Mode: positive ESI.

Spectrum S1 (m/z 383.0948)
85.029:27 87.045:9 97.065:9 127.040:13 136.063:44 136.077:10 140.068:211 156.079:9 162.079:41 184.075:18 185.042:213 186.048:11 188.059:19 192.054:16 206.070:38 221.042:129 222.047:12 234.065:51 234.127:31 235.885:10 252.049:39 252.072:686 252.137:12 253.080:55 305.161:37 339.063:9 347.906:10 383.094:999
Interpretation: Tentative composition C15H20NaO10+. It comes off at 44 s.

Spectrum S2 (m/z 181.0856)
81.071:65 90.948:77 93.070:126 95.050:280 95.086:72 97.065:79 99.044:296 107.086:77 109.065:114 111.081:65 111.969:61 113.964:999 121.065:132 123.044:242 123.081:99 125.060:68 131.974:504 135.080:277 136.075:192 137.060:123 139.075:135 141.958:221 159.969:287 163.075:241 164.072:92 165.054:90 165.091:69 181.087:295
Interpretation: Tentative composition C10H13O3+. It comes off at 46 s.

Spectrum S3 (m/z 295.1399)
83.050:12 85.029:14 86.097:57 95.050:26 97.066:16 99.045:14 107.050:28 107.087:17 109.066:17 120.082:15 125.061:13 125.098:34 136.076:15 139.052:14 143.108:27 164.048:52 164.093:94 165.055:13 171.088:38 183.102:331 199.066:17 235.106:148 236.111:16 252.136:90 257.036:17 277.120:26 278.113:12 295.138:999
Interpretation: Precursor loses HNCO to 252.136. Fragments with one fitting formula: 171.088 C6H11N4O2+, 86.097 C5H12N+. It comes off at 60 s.

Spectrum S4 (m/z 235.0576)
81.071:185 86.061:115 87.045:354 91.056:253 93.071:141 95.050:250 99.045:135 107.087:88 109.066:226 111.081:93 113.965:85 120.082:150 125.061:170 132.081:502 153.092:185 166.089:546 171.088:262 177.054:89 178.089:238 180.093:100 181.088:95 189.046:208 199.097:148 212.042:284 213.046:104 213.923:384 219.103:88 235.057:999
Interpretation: Fragments with one fitting formula: 171.088 C6H11N4O2+, 87.045 C4H7O2+. It comes off at 62 s.

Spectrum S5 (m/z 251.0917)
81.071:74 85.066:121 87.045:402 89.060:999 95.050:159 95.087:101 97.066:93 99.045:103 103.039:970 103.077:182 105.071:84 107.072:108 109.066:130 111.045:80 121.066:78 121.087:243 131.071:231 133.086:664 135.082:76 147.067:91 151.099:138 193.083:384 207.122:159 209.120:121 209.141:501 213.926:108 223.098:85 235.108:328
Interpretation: Tentative composition C13H15O5+. It comes off at 70 s.

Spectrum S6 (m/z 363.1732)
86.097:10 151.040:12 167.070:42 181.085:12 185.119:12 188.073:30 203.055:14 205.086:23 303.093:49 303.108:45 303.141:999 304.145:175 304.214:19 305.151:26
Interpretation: Tentative formulas, best first: C19H27N2O3S+ 0.23. It comes off at 71 s.

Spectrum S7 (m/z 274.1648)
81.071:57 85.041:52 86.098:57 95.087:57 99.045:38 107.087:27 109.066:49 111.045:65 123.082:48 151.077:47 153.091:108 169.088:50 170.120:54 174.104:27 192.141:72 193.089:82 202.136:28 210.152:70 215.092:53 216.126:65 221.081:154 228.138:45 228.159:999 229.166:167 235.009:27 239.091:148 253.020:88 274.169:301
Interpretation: Precursor loses CH2O2 to 228.159. Tentative formulas, best first: C13H24NO5+ 0.27. It comes off at 77 s.

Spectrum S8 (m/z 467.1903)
85.030:13 97.030:7 115.040:10 120.082:9 123.045:23[C7H7O2+] 137.061:12 139.041:33 140.069:25 151.041:9 155.070:60[C8H11O3+] 166.056:13 179.072:13 181.051:9[C9H9O4+] 181.087:9[C10H13O3+] 189.093:8 223.096:8 225.113:31[C12H17O4+] 267.124:29[C14H19O5+] 287.129:17 305.105:10 305.157:200[C12H26NaO7+] 306.166:27 347.144:10 399.665:7 449.130:9 449.188:39 450.186:9 467.189:999[precursor]
Interpretation: Tentative composition C21H32NaO10+. A better scan would help confirm this. Estimated probability 0.71. It comes off at 89 s.

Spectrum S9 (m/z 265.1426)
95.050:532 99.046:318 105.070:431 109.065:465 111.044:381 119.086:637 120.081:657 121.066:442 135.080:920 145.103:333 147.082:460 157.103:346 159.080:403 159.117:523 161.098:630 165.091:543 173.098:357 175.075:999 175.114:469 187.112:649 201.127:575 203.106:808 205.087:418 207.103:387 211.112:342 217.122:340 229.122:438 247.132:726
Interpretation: Precursor loses H2O to 247.132, 2 H2O to 229.122, CH2O2 + H2O to 201.127, C6H10O4 to 119.086. Tentative formulas, best first: C15H21O4+ 0.79. Under C15H21O4+: fragments: 247.132 C15H19O3+, 229.122 C15H17O2+, 217.122 C14H17O2+, 211.112 C15H15O+, 203.106 C13H15O2+, 201.127 C14H17O+, 187.112 C13H15O+, 175.075 C11H11O2+, 165.091 C10H13O2+, 159.117 C12H15+, 159.080 C11H11O+, 135.080 C9H11O+, 119.086 C9H11+, 111.044 C6H7O2+, 109.065 C7H9O+, 105.070 C8H9+, 95.050 C6H7O+. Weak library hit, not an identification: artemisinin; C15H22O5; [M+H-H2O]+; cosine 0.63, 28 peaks. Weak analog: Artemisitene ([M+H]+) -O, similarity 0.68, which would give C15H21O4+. It comes off at 89 s.

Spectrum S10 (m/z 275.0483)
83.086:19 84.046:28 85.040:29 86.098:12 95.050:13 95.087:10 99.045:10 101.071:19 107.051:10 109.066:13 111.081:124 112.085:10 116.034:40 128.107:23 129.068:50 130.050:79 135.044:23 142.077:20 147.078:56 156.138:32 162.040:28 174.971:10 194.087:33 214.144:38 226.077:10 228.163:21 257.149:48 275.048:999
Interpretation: Tentative composition C13H11N2O3S+. A better scan would help confirm this. It comes off at 91 s.

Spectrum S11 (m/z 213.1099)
81.071:175[C6H9+] 85.065:334[C5H9O+] 93.070:482[C7H9+] 95.050:360[C6H7O+] 95.086:376[C7H11+] 97.065:174[C6H9O+] 99.044:213[C5H7O2+] 107.086:381[C8H11+] 109.065:357[C7H9O+] 109.103:180 111.081:242[C7H11O+] 116.968:238 125.096:180 135.080:834[C9H11O+ (H7NaO3 lost)] 139.039:209 149.096:285 151.039:189 151.075:182 153.091:831[C9H13O2+ (H5NaO2 lost)] 154.122:897 155.070:178 167.070:676 167.109:233 169.086:173 171.149:343 177.093:255 195.104:543 213.110:999[precursor]
Interpretation: Tentative composition C9H18NaO4+. The call may need more than this one scan. Estimated probability 0.61. It comes off at 97 s.

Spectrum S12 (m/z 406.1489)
86.061:18 87.045:57[C4H7O2+] 89.060:11 104.071:236[C4H10NO2+] 105.074:11 123.044:100[C7H7O2+] 137.060:17 139.039:81[C7H7O3+] 147.044:43[C9H7O2+] 151.039:388[C8H7O3+] 152.042:32 153.054:19 163.039:29 165.054:41[C9H9O3+] 173.059:14 181.049:51[C9H9O4+] 193.049:45[C10H9O4+] 217.085:12 285.075:27 303.086:791[C16H15O6+] 304.089:161 305.091:11 347.167:999 348.170:94
Interpretation: Ion C20H24NO8+, likely [M+H]+ of C20H23NO8; structure open. Estimated probability 0.75. It comes off at 101 s.
Candidates for C20H23NO8 [M+H]+, with the chance of each: O=C(O)CCCNCc1c(O)cc(O)c2c1OC(c1ccc(O)c(O)c1)C(O)C2 (in silico), p=0.14 | not listed, p=0.86

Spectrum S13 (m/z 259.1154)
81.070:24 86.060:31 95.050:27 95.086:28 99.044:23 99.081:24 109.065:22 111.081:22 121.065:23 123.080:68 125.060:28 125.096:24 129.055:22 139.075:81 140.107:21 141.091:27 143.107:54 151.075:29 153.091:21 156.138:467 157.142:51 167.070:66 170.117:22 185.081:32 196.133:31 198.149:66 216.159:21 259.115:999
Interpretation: Tentative composition C10H20NaO6+. Possibly formed in the source. It comes off at 102 s.

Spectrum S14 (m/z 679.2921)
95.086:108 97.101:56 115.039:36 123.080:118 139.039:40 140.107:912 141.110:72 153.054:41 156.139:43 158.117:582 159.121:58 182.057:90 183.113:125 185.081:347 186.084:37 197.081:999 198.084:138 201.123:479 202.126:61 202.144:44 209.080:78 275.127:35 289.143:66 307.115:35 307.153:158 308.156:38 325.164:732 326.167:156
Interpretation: Tentative formulas, best first: C29H47N2O16+ 0.71. Under C29H47N2O16+: fragments: 325.164 C17H25O6+, 307.153 C17H23O5+, 289.143 C17H21O4+, 209.080 C11H13O4+, 202.144 C10H20NO3+, 201.123 C9H17N2O3+, 197.081 C10H13O4+, 185.081 C9H13O4+, 183.113 C9H15N2O2+, 158.117 C8H16NO2+, 156.139 C9H18NO+, 153.054 C8H9O3+, 140.107 C8H14NO+, 97.101 C7H13+, 95.086 C7H11+. It comes off at 108 s.

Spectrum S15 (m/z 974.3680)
85.029:20 87.044:23 97.029:47[C5H5O2+] 115.039:63[C5H7O3+] 125.060:14 133.049:50[C5H9O4+] 153.054:96[C8H9O3+] 167.070:27 170.057:32 185.081:999[C9H13O4+] 186.084:92 194.057:48 195.064:14 197.080:55[C10H13O4+] 209.081:170[C11H13O4+] 210.084:18 221.081:18 227.091:122[C11H15O5+] 251.091:45[C13H15O5+] 263.091:48[C14H15O5+] 281.101:128[C14H17O6+] 282.105:22 299.112:36 311.112:27 317.122:40 347.134:42[C15H23O9+] 447.355:14 498.149:47[C36H20NO2+]
Interpretation: Tentative composition C40H64NO26+. Estimated probability 0.67. It comes off at 109 s.

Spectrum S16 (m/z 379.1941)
85.028:8 95.048:13 95.084:16 99.042:14 107.085:9 109.063:14 123.042:20 124.038:13 125.094:13 136.074:13 139.049:11 165.053:12 167.070:24 179.068:17 181.049:62 207.065:57 347.167:743[C21H20FN4+ (CH4O lost)] 348.170:154 349.171:15 379.194:999[precursor]
Interpretation: Tentative composition C22H24FN4O+. Estimated probability 0.56. It comes off at 117 s.

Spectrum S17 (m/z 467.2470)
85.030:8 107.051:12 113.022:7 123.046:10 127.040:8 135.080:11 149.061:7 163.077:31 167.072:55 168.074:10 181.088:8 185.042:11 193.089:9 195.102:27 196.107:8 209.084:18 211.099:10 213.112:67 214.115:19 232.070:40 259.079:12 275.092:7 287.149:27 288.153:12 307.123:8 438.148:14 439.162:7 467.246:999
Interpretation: Tentative composition C19H40NaO11+. Another ion of the same compound would help confirm this. It comes off at 122 s.

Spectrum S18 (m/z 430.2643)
86.097:171 87.045:434[C4H7O2+] 89.060:971[C4H9O2+] 95.086:120[C7H11+] 103.039:888[C4H7O3+] 123.046:89 123.082:102 130.052:157 131.070:150[C6H11O3+] 133.086:999[C6H13O3+] 147.065:141[C6H11O4+] 149.098:102 151.039:191[C8H7O3+] 161.060:129[C10H9O2+] 163.041:173 175.096:94[C8H15O4+] 177.112:322[C8H17O4+] 178.065:107[C13H8N+] 191.094:112[C11H13NO2+•] 193.086:107[C11H13O3+] 207.138:334[C13H19O2+] 235.121:86 269.156:90 269.190:163 280.081:95 371.226:106 385.207:497[C16H33O10+ (C2H7N lost)] 386.210:109
Interpretation: Ion C18H40NO10+, likely [M+NH4]+ of C18H36O10; structure open. Estimated probability 0.89. It comes off at 122 s.
Candidates for C18H36O10 [M+NH4]+, with the chance of each: CCOC(=O)COCCOCCOCCOCCOCCOCCOCCO, p=0.35 | COC(=O)CCOCCOCCOCCOCCOCCOCCOCCO, p=0.13 | not listed, p=0.52

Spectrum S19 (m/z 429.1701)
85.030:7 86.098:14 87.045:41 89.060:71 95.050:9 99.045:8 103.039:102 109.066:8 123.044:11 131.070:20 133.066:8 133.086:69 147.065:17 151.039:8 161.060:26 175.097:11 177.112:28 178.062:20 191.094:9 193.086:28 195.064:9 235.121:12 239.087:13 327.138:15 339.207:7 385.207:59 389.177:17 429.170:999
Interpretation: Fragments with one fitting formula: 133.086 C6H13O3+, 131.070 C6H11O3+, 123.044 C7H7O2+, 103.039 C4H7O3+, 89.060 C4H9O2+, 87.045 C4H7O2+. It comes off at 124 s.

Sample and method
Listed for the study as a whole: Homo sapiens, environmental samples
MS platform: Orbitrap (Q-Exactive)
Preparation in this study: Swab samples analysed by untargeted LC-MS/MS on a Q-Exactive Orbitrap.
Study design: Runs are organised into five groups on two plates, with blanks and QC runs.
Material: swab
MassIVE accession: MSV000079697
